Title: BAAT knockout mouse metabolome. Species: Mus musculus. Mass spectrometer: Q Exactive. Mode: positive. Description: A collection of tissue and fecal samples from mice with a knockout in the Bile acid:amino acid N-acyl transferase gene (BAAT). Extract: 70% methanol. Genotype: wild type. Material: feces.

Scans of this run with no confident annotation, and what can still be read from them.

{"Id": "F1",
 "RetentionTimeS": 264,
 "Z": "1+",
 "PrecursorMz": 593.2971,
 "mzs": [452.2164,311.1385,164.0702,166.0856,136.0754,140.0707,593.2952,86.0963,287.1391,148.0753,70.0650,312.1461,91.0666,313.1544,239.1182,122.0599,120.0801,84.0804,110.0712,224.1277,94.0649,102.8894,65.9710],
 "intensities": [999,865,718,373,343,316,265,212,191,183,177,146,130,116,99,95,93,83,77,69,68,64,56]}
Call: Likely formula C32H40N4O7 ([M+H]+, ion C32H41N4O7+). Class: Tetrapyrroles and derivatives.
Annotated peaks: 593.2952 = C32H41N4O7+ precursor; 452.2164 = C25H30N3O5+; 313.1544 = C18H21N2O3+; 312.1461 = C18H20N2O3+•; 311.1385 = C18H19N2O3+; 287.1391 = C16H19N2O3+; 239.1182 = C15H15N2O+; 224.1277 = C12H18NO3+; 166.0856 = C9H12NO2+; 164.0702 = C9H10NO2+; 148.0753 = C9H10NO+; 140.0707 = C7H10NO2+; 136.0754 = C8H10NO+; 122.0599 = C7H8NO+; 120.0801 = C8H10N+; 110.0712 = C5H8N3+; 94.0649 = C6H8N+; 86.0963 = C5H12N+; 84.0804 = C5H10N+; 70.0650 = C4H8N+

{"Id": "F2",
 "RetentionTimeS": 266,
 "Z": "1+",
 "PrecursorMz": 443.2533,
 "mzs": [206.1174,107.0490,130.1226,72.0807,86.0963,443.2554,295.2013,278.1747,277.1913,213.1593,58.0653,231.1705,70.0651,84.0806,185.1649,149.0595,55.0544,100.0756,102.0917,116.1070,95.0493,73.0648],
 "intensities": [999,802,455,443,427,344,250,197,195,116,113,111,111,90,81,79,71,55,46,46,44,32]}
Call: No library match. Tentative formulas, best first: C25H35N2O5+ (score 0.70, explains 100%). Top candidate: [M+H]+ of C25H34N2O5. If C25H35N2O5+: fragment formulas: 295.2013 C16H27N2O3+, 278.1747 C16H24NO3+, 277.1913 C16H25N2O2+, 231.1705 C11H23N2O3+, 213.1593 C11H21N2O2+, 206.1174 C12H16NO2+, 185.1649 C10H21N2O+, 149.0595 C9H9O2+, 130.1226 C7H16NO+, 116.1070 C6H14NO+, 107.0490 C7H7O+, 102.0917 C5H12NO+, 100.0756 C5H10NO+, 95.0493 C6H7O+, 86.0963 C5H12N+, 84.0806 C5H10N+, 72.0807 C4H10N+, 70.0651 C4H8N+, 58.0653 C3H8N+, 55.0544 C4H7+.

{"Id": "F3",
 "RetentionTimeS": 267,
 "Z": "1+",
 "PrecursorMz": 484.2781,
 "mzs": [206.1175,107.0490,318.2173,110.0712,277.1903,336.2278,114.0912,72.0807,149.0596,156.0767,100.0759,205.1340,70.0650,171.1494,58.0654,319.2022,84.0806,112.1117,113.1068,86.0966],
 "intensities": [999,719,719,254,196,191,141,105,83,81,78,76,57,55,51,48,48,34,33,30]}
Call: [M+H]+ of C27H37N3O5; best candidate, uncertain: CC(=O)NCCCCN(CCCNC(=O)CCc1ccc(O)cc1)C(=O)CCc1ccc(O)cc1.
Annotated peaks: 336.2278 = C18H30N3O3+; 319.2022 = C18H27N2O3+; 318.2173 = C18H28N3O2+; 277.1903 = C16H25N2O2+; 206.1175 = C12H16NO2+; 205.1340 = C12H17N2O+; 171.1494 = C9H19N2O+; 156.0767 = C6H10N3O2+; 149.0596 = C9H9O2+; 114.0912 = C6H12NO+; 110.0712 = C5H8N3+; 107.0490 = C7H7O+; 100.0759 = C5H10NO+; 84.0806 = C5H10N+; 72.0807 = C4H10N+; 70.0650 = C4H8N+; 58.0654 = C3H8N+
Chance of each structure for C27H37N3O5 [M+H]+: 0.65 CC(=O)NCCCCN(CCCNC(=O)CCc1ccc(O)cc1)C(=O)CCc1ccc(O)cc1; 0.35 none of these

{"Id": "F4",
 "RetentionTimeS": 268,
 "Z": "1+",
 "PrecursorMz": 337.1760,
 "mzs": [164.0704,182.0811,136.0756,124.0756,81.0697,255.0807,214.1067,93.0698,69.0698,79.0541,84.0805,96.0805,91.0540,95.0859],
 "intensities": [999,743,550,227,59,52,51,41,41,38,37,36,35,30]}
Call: Tentative composition C17H25N2O5+. This ion alone may not settle the call.
Annotated peaks: 214.1067 = C10H16NO4+; 182.0811 = C9H12NO3+; 164.0704 = C9H10NO2+; 136.0756 = C8H10NO+; 124.0756 = C7H10NO+; 93.0698 = C7H9+; 81.0697 = C6H9+; 69.0698 = C5H9+

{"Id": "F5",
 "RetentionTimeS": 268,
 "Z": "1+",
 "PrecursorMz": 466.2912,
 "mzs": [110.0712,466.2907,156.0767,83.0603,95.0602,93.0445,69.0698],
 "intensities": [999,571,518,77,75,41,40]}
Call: Tentative composition C24H40N3O6+. Class: Carboxylic acids and derivatives.
Annotated peaks: 466.2907 = C24H40N3O6+ precursor; 156.0767 = C6H10N3O2+; 110.0712 = C5H8N3+; 95.0602 = C5H7N2+; 93.0445 = C5H5N2+; 83.0603 = C4H7N2+

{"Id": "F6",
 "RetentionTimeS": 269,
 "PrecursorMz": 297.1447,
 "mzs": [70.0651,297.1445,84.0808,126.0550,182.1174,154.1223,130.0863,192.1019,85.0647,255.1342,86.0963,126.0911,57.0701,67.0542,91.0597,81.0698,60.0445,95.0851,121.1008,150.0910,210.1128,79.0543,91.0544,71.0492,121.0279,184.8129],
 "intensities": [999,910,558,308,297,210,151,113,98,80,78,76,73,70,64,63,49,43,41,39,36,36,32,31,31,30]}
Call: Tentative composition C14H21N2O5+.
Annotated peaks: 297.1445 = C14H21N2O5+ precursor; 255.1342 = C12H19N2O4+ (loss of C2H2O); 192.1019 = C11H14NO2+; 182.1174 = C10H16NO2+; 154.1223 = C9H16NO+; 130.0863 = C6H12NO2+; 126.0911 = C7H12NO+; 126.0550 = C6H8NO2+; 121.1008 = C9H13+; 95.0851 = C7H11+; 86.0963 = C5H12N+; 85.0647 = C5H9O+; 84.0808 = C5H10N+; 81.0698 = C6H9+; 70.0651 = C4H8N+; 67.0542 = C5H7+; 60.0445 = C2H6NO+; 57.0701 = C4H9+

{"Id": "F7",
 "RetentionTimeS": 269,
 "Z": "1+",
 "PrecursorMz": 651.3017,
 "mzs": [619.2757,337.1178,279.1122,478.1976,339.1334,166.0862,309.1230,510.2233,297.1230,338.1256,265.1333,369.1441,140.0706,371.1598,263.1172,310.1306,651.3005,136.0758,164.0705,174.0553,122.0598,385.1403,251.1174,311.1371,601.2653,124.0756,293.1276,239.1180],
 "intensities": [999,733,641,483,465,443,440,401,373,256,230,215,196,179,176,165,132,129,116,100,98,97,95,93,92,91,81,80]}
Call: Likely formula C34H42N4O9 ([M+H]+, ion C34H43N4O9+). Class: Tetrapyrroles and derivatives.
Annotated peaks: 651.3005 = C34H43N4O9+ precursor; 619.2757 = C33H39N4O8+ (loss of CH4O); 601.2653 = C33H37N4O7+ (loss of CH6O2); 510.2233 = C27H32N3O7+; 478.1976 = C26H28N3O6+; 385.1403 = C20H21N2O6+; 371.1598 = C20H23N2O5+; 369.1441 = C20H21N2O5+; 339.1334 = C19H19N2O4+; 338.1256 = C19H18N2O4+•; 337.1178 = C19H17N2O4+; 310.1306 = C18H18N2O3+•; 309.1230 = C18H17N2O3+; 297.1230 = C17H17N2O3+; 293.1276 = C18H17N2O2+; 279.1122 = C17H15N2O2+; 265.1333 = C17H17N2O+; 263.1172 = C17H15N2O+; 251.1174 = C16H15N2O+; 239.1180 = C15H15N2O+; 174.0553 = C10H8NO2+; 166.0862 = C9H12NO2+; 164.0705 = C9H10NO2+; 140.0706 = C7H10NO2+; 136.0758 = C8H10NO+; 124.0756 = C7H10NO+; 122.0598 = C7H8NO+
Chance of each structure for C34H42N4O9 [M+H]+: 0.06 COC(=O)C1C(=O)c2c([nH]c(CC3NC(=O)C(C)=C3CCO)c2C)C1c1[nH]c(CC2NC(=O)C(CCO)=C2C)c(C)c1CCC(=O)O (in silico); 0.04 COC(=O)C1C(=O)c2c([nH]c(Cc3[nH]c(C=O)c(C)c3CCO)c2C)C1c1[nH]c(CC2NC(=O)C(CO)C2C)c(C)c1CCC(=O)O (in silico); 0.90 none of these

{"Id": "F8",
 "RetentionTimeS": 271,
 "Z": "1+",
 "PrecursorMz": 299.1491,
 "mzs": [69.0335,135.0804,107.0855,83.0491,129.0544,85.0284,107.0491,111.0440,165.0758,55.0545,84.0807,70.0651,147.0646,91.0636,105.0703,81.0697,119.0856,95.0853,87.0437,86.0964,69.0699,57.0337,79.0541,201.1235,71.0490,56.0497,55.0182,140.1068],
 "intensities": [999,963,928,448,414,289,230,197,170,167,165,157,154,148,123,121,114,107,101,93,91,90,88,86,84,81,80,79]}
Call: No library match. Formula: undetermined. Losses from the precursor: C6H12O6 to 119.0856. Small ions: 165.0758 C6H13O5+, 140.1068 C8H14NO+, 135.0804 C9H11O+, 129.0544 C6H9O3+, 119.0856 C9H11+, 111.0440 C6H7O2+, 107.0855 C8H11+, 107.0491 C7H7O+, 105.0703 C8H9+, 95.0853 C7H11+, 87.0437 C4H7O2+, 86.0964 C5H12N+, 85.0284 C4H5O2+, 84.0807 C5H10N+, 83.0491 C5H7O+, 81.0697 C6H9+, 79.0541 C6H7+, 71.0490 C4H7O+, 70.0651 C4H8N+, 69.0699 C5H9+, 69.0335 C4H5O+, 57.0337 C3H5O+, 56.0497 C3H6N+, 55.0545 C4H7+, 55.0182 C3H3O+.

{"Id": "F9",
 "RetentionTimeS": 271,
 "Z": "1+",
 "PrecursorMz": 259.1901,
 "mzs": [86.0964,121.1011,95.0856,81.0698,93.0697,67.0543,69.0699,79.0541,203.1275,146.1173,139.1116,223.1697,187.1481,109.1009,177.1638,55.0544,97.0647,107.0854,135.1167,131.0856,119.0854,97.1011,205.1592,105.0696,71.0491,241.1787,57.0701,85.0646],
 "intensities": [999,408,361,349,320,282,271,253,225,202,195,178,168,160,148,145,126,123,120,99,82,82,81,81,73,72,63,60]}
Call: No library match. Formula: undetermined. Losses from the precursor: 2 H2O to 223.1697, C4H8 to 203.1275. Small ions: 139.1116 C9H15O+, 109.1009 C8H13+, 97.1011 C7H13+, 97.0647 C6H9O+, 95.0856 C7H11+, 86.0964 C5H12N+, 85.0646 C5H9O+, 81.0698 C6H9+, 71.0491 C4H7O+, 69.0699 C5H9+, 67.0543 C5H7+, 57.0701 C4H9+, 55.0544 C4H7+.

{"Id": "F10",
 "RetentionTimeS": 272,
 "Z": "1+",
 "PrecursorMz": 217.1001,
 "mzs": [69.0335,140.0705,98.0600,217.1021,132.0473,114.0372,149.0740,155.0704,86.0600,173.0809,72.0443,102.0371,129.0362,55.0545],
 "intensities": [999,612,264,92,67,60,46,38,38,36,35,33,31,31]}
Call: Likely formula C9H16N2O2S ([M+H]+, ion C9H17N2O2S+). Class: Carboxylic acids and derivatives.
Annotated peaks: 217.1021 = C9H17N2O2S+ precursor; 149.0740 = C5H13N2OS+ (loss of C4H4O); 140.0705 = C7H10NO2+ (loss of C2H7NS); 132.0473 = C5H10NOS+ (loss of C4H7NO); 114.0372 = C5H8NS+; 98.0600 = C5H8NO+; 69.0335 = C4H5O+

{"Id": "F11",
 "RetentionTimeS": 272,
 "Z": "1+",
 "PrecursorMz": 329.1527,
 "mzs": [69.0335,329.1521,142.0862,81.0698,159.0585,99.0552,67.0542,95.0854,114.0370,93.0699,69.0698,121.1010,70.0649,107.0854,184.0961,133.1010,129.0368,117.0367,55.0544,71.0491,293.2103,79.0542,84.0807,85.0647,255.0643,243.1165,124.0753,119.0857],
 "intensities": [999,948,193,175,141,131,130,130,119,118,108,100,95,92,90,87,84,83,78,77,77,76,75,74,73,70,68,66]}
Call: Tentative composition C15H25N2O4S+. This ion alone may not settle the call.
Annotated peaks: 329.1521 = C15H25N2O4S+ precursor; 243.1165 = C11H19N2O2S+ (loss of C4H6O2); 184.0961 = C9H14NO3+; 159.0585 = C6H11N2OS+; 142.0862 = C7H12NO2+; 133.1010 = C10H13+; 129.0368 = C6H9OS+; 124.0753 = C7H10NO+; 121.1010 = C9H13+; 119.0857 = C9H11+; 117.0367 = C5H9OS+; 114.0370 = C5H8NS+; 107.0854 = C8H11+; 99.0552 = C4H7N2O+; 95.0854 = C7H11+; 93.0699 = C7H9+; 85.0647 = C5H9O+; 84.0807 = C5H10N+; 81.0698 = C6H9+; 79.0542 = C6H7+; 71.0491 = C4H7O+; 70.0649 = C4H8N+; 69.0698 = C5H9+; 69.0335 = C4H5O+; 67.0542 = C5H7+; 55.0544 = C4H7+

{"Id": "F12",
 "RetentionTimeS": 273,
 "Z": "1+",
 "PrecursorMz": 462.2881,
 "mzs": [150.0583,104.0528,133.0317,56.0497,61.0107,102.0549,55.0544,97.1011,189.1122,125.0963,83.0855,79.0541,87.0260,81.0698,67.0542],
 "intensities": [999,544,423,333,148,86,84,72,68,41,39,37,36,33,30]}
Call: Tentative composition C23H44NO6S+.
Annotated peaks: 189.1122 = C9H17O4+; 150.0583 = C5H12NO2S+; 133.0317 = C5H9O2S+; 125.0963 = C8H13O+; 104.0528 = C4H10NS+; 102.0549 = C4H8NO2+; 97.1011 = C7H13+; 61.0107 = C2H5S+; 56.0497 = C3H6N+; 55.0544 = C4H7+

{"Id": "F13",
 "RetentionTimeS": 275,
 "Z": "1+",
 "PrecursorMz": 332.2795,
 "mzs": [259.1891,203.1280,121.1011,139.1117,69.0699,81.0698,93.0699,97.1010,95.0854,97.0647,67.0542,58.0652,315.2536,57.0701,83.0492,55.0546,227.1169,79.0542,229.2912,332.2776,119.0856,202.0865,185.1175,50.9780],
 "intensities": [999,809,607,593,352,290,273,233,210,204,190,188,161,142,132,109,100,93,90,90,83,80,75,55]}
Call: Ion formula C18H38NO4+; adduct and structure open. Class: Fatty Acyls.
Annotated peaks: 332.2776 = C18H38NO4+ precursor; 315.2536 = C18H35O4+ (loss of NH3); 203.1280 = C10H19O4+; 139.1117 = C9H15O+; 121.1011 = C9H13+; 119.0856 = C9H11+; 97.1010 = C7H13+; 97.0647 = C6H9O+; 95.0854 = C7H11+; 93.0699 = C7H9+; 83.0492 = C5H7O+; 81.0698 = C6H9+; 79.0542 = C6H7+; 69.0699 = C5H9+; 67.0542 = C5H7+; 57.0701 = C4H9+; 55.0546 = C4H7+

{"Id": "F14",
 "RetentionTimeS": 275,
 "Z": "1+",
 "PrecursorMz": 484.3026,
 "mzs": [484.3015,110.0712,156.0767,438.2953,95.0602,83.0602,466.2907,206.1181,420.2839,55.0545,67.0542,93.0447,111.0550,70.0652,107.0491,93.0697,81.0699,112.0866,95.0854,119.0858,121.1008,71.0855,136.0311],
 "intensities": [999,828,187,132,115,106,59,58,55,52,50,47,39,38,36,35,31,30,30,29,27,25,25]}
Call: Likely formula C24H41N3O7 ([M+H]+, ion C24H42N3O7+). Class: Carboxylic acids and derivatives. This scan alone may not settle the call.
Annotated peaks: 484.3015 = C24H42N3O7+ precursor; 466.2907 = C24H40N3O6+ (loss of H2O); 438.2953 = C23H40N3O5+ (loss of CH2O2); 420.2839 = C23H38N3O4+ (loss of CH2O2 + H2O); 206.1181 = C12H16NO2+; 156.0767 = C6H10N3O2+; 111.0550 = C5H7N2O+; 110.0712 = C5H8N3+; 107.0491 = C7H7O+; 95.0602 = C5H7N2+; 93.0697 = C7H9+; 93.0447 = C5H5N2+; 83.0602 = C4H7N2+; 70.0652 = C4H8N+; 67.0542 = C5H7+; 55.0545 = C4H7+

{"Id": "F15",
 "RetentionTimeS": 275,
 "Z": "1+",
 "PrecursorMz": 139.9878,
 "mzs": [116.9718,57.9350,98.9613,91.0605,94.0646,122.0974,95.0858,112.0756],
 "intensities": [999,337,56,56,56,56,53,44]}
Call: Likely inorganic or metal-containing ion.

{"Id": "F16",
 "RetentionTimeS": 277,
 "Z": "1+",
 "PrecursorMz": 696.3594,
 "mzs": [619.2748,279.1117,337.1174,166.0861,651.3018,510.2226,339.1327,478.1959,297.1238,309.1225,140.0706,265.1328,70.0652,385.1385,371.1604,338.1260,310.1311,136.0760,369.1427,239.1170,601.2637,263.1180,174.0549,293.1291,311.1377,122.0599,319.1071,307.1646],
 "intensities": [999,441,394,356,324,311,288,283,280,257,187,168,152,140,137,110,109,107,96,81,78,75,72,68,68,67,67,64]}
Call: Tentative composition C34H51N5NaO9+. This ion alone may not settle the call.
Annotated peaks: 651.3018 = C32H44N4NaO9+ (loss of C2H7N); 510.2226 = C27H32N3O7+; 385.1385 = C20H21N2O6+; 369.1427 = C18H22N2NaO5+; 337.1174 = C19H17N2O4+; 319.1071 = C19H15N2O3+; 310.1311 = C19H17N3Na+; 309.1225 = C18H17N2O3+; 307.1646 = C16H23N2O4+; 265.1328 = C17H17N2O+; 263.1180 = C17H15N2O+; 239.1170 = C15H15N2O+; 174.0549 = C10H8NO2+; 166.0861 = C9H12NO2+; 140.0706 = C7H10NO2+; 136.0760 = C8H10NO+; 122.0599 = C7H8NO+; 70.0652 = C4H8N+

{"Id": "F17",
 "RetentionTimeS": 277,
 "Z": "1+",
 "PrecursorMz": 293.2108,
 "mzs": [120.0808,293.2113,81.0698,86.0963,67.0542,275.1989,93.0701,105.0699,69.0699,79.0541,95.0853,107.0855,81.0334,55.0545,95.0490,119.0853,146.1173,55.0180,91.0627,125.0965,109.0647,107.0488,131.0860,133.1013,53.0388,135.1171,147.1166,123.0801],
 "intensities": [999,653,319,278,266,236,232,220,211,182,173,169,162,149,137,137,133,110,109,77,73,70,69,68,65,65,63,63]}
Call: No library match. Formula: undetermined. Small ions: 147.1166 C11H15+, 135.1171 C10H15+, 133.1013 C10H13+, 125.0965 C8H13O+, 123.0801 C8H11O+, 119.0853 C9H11+, 109.0647 C7H9O+, 107.0855 C8H11+, 107.0488 C7H7O+, 105.0699 C8H9+, 95.0853 C7H11+, 95.0490 C6H7O+, 93.0701 C7H9+, 86.0963 C5H12N+, 81.0698 C6H9+, 81.0334 C5H5O+, 79.0541 C6H7+, 69.0699 C5H9+, 67.0542 C5H7+, 55.0545 C4H7+, 55.0180 C3H3O+, 53.0388 C4H5+.

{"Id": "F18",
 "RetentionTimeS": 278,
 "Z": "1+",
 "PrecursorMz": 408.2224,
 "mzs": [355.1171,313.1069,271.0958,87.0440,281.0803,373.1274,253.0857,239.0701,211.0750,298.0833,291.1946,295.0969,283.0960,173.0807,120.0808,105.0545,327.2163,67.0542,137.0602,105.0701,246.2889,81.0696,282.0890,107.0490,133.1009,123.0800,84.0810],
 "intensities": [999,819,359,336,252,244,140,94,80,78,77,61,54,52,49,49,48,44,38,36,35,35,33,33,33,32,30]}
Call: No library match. Formula: undetermined. Small ions: 173.0807 C8H13O4+, 87.0440 C4H7O2+.

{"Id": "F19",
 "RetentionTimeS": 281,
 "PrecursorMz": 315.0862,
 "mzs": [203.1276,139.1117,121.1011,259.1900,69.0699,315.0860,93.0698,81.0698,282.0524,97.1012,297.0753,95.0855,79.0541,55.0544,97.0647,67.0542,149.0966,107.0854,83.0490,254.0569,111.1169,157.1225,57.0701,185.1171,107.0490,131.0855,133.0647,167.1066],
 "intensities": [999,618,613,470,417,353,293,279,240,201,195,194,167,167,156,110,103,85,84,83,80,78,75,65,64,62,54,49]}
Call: Ion formula C17H15O6+; adduct and structure open. This scan alone may not settle the call.
